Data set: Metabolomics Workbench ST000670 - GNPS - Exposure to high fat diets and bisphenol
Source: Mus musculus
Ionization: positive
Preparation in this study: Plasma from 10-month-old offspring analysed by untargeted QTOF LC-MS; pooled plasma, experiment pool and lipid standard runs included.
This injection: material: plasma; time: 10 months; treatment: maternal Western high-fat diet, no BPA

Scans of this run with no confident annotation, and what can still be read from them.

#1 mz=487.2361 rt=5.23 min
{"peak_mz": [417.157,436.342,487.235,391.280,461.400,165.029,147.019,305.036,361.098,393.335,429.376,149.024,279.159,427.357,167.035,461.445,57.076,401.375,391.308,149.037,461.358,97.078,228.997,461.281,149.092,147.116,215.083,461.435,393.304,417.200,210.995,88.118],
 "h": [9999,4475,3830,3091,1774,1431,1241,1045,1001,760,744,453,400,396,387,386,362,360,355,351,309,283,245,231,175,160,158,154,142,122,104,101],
 "label": ["C19H31O6P2+ loss of C5H10","","C24H41O6P2+ precursor","","","","","C11H15O6P2+","C15H23O6P2+","","","C8H5O3+","","","","","","","","","","","","","","","","","","","",""]}
Assignment: Ion formula probably C24H41O6P2+. (p = 0.69).
Ranked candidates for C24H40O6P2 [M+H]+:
  CC(C)(C)COP1OCC2(CO1)COP(Oc1ccc(C(C)(C)C)cc1C(C)(C)C)OC2 (in silico), p=0.18
  something else, p=0.82

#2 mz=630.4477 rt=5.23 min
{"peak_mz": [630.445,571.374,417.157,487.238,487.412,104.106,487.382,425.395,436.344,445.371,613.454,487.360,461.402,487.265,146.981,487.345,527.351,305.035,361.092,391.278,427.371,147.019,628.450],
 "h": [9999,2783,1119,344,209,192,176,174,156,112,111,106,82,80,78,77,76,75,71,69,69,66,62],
 "label": ["C32H66NNaO7P+ precursor","C29H57NaO7P+ loss of C3H9N","","","","C5H14NO+","C31H51O4+","","","C29H49O3+","","","","","","","","","","","","",""]}
Assignment: Tentatively the lipid LPC 24:0 (C32H66NO7P, [M+Na]+). (p = 0.51)

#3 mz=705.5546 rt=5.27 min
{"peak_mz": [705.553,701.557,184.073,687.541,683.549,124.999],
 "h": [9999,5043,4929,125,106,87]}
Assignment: Ion formula probably C38H78N2O7P+.

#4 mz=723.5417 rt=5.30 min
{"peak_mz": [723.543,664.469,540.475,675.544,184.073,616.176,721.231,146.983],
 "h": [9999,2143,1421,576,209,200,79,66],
 "label": ["C39H77N2NaO6P+ precursor","C36H68NNaO6P+ loss of C3H9N","","","","","",""]}
Assignment: Tentatively the lipid SM 34:2;O2 (C39H77N2O6P, [M+Na]+). (p = 0.54)

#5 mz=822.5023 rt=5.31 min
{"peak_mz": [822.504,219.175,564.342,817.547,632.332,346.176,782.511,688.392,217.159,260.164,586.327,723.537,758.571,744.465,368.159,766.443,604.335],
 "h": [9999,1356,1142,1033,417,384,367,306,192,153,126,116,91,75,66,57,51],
 "label": ["C48H69N3NaO7+ precursor","C15H23O+","","","","","","","C15H21O+","","","","","","","C44H61N3NaO7+ loss of C4H8",""]}
Assignment: Ion formula probably C48H69N3NaO7+. (p = 0.61).
Ranked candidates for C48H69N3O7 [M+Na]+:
  CC(C)(C)c1cc(Cn2c(=O)n(Cc3cc(C(C)(C)C)c(O)c(C(C)(C)C)c3)c(=O)n(C(O)c3cc(C(C)(C)C)c(O)c(C(C)(C)C)c3)c2=O)cc(C(C)(C)C)c1O (in silico), p=0.05
  CC(C)(C)c1cc(Cn2c(=O)n(Cc3cc(C(C)(C)C)c(O)c(C(C)(C)C)c3)c(=O)n(Cc3cc(C(C)(C)C)c(O)c(C(C)(C)CO)c3)c2=O)cc(C(C)(C)C)c1O (in silico), p=0.05
  CC(C)(C)c1cc(Cn2c(=O)n(Cc3cc(C(C)(C)C)c(O)c(C(C)(C)C)c3)c(=O)n(Cc3cc(C(C)(C)C)c(O)c(C(C)(C)C)c3O)c2=O)cc(C(C)(C)C)c1O (in silico), p=0.03
  something else, p=0.87

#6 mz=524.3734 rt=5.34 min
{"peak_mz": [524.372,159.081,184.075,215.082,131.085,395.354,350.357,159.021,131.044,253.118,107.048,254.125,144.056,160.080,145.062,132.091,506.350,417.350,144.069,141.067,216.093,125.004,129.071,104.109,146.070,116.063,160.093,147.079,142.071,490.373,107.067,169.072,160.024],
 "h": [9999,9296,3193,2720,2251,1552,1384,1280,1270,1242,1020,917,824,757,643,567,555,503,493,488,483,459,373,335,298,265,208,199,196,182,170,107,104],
 "label": ["C26H55NO7P+ precursor","C11H11O+","","C10H16O3P+","C10H11+","C25H47O3+","","C6H8O3P+","","","","","","","","","","C24H50O3P+","","C4H14O3P+","","","C10H9+","","","","","","","","","",""]}
Assignment: Ion formula C26H55NO7P+; adduct and structure open. Likely class: Glycerophospholipids. A better scan would help confirm this. (p = 0.92)

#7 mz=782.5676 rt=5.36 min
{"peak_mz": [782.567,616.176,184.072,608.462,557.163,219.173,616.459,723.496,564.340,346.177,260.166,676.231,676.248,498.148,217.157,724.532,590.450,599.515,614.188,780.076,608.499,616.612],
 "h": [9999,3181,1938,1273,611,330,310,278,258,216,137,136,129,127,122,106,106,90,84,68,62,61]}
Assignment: Ion formula probably C44H81NO8P+.

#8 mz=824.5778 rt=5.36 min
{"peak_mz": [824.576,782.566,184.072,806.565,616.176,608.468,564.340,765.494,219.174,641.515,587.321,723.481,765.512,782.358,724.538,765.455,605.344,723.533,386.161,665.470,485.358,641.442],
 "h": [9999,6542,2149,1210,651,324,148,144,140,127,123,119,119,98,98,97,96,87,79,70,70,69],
 "label": ["C46H83NO9P+ precursor","C44H81NO8P+ loss of C2H2O","C5H15NO4P+","C46H81NO8P+ loss of H2O","","C32H67NO7P+","","","","","","","","","","","","","","","",""]}
Assignment: Ion C46H83NO9P+, likely [M+H]+ of C46H82NO9P; structure open. Likely class: Glycerophospholipids. (p = 0.83)

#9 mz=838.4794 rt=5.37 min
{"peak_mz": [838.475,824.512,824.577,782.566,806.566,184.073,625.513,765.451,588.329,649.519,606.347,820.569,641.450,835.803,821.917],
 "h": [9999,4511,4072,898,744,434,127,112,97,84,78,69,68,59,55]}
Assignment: Ion formula probably C48H69KN3O7+. This ion alone may not settle the call.

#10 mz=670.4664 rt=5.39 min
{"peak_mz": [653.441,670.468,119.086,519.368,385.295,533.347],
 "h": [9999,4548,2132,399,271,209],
 "label": ["C40H61O7+ loss of NH3","C40H64NO7+ precursor","C9H11+","","",""]}
Assignment: Ion C40H64NO7+, likely [M+NH4]+ of C40H60O7; structure open. (p = 0.79).
Ranked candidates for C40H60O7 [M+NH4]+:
  CCCCCCCCCCCCCCCCCC(=O)OCC(O)C1OC(c2ccc(C)cc2)OC2COC(c3ccc(C)cc3)OC21, p=0.30
  CCCCCCCCCCCCCCCCCC(=O)OCC(O)C1OC(c2ccc(C)c(C)c2)OC2COC(c3ccccc3)OC21 (in silico), p=0.03
  CCCCCCCCCCCCCCCC(=O)OCC(O)C1OC(c2ccc(CC)cc2)OC2COC(c3ccc(CC)cc3)OC21 (in silico), p=0.03
  something else, p=0.64

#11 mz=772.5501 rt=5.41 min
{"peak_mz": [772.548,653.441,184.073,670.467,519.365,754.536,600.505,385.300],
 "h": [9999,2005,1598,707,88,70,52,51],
 "label": ["C42H79NO9P+ precursor","C36H64NO7P+•","C5H15NO4P+","","","","",""]}
Assignment: Probably PC 34:3;O, C42H78NO9P, as [M+H]+. (p = 0.72)

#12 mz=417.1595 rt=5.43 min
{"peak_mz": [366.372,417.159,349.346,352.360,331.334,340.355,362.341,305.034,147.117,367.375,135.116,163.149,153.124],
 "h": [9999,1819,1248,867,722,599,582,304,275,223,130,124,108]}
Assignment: Ion formula C19H31O6P2+; adduct and structure open. A better scan would help confirm this. Much of the strong signal is not assigned to this ion.

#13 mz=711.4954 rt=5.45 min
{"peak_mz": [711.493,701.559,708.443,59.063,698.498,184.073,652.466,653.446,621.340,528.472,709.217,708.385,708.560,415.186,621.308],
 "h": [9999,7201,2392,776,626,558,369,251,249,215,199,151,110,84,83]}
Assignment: Ion formula probably C42H67N2O7+. This ion alone may not settle the call.

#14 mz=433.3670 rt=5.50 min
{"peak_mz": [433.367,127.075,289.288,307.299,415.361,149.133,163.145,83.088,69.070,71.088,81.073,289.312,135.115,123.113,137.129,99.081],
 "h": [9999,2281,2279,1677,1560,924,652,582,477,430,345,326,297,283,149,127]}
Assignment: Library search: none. Tentative formulas, best first: C28H49O3+ (score 0.61, explains 51%). The first would be C28H48O3 as [M+H]+. Assuming C28H49O3+: peaks explained: 307.299 C21H39O+, 289.288 C21H37+, 149.133 C11H17+, 127.075 C7H11O2+, 99.081 C6H11O+, 69.070 C5H9+.

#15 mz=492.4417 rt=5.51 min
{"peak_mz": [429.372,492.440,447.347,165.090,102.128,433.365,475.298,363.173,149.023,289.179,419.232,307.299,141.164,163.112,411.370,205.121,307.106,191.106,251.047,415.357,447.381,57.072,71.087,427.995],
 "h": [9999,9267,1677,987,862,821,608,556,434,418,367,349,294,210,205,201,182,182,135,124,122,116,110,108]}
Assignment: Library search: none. Tentative formulas, best first: C31H58NO3+ (score 0.49, explains 58%). Small ions: 102.128 C6H16N+.

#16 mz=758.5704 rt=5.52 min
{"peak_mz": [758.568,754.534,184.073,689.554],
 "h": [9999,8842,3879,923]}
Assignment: Ion formula probably C42H81NO8P+.
